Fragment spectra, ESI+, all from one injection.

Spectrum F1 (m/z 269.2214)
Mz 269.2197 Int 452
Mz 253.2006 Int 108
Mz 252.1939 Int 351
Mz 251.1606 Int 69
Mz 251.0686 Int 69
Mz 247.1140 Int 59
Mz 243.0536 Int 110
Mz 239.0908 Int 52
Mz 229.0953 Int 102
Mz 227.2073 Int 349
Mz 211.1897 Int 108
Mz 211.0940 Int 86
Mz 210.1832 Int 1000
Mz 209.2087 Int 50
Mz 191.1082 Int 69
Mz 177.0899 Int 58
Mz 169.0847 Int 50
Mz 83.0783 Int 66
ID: Mass differences fit NH3 to 252.1939. Fragment formulas: 252.1939 C15H26NO2+, 210.1832 C13H24NO+. Ion C15H29N2O2+, likely [M+H]+ of C15H28N2O2; structure open. Confidence 0.79. RT 309 s.

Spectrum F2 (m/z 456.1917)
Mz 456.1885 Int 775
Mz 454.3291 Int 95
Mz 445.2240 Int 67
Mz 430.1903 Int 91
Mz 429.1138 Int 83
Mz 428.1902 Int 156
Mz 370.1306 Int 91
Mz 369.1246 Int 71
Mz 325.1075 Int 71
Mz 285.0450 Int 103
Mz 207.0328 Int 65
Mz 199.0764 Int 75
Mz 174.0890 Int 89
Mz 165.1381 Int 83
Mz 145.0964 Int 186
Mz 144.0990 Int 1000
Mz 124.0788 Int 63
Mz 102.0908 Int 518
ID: Best ion formula, uncertain: C24H27FN3O5+. A better scan would help confirm this. RT 314 s.

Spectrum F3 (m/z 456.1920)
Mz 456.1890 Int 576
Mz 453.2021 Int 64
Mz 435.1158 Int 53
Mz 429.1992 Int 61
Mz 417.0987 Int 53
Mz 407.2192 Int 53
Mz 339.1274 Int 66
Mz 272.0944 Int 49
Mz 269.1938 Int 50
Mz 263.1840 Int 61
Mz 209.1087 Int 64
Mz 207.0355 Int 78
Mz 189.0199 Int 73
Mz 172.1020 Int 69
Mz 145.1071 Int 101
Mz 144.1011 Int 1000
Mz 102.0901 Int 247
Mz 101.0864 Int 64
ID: Fragment formulas: 339.1274 C23H16FN2+, 144.1011 C7H14NO2+, 102.0901 C5H12NO+. Ion C24H27FN3O5+, likely [M+H]+ of C24H26FN3O5; structure open. Likely class: Quinolines and derivatives. Confidence 0.74. RT 312 s.
Chance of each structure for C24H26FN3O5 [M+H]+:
C[N+](C)(C)CC(CC(=O)[O-])OC(=O)c1cn(C2CC2)c2cc(-n3cccc3)c(F)cc2c1=O (in silico) (0.20)
none of these (0.80)

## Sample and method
Source given for the study: Sediment community
Mass spectrometer: maXis
Study design: Standards and controls accompanying a study of the metabolome of Belizean sediment. The runs include pure compound standards, a resin blank and sediment extracts made with different solvents.
This injection: material: sediment extract; method: maXis
Project: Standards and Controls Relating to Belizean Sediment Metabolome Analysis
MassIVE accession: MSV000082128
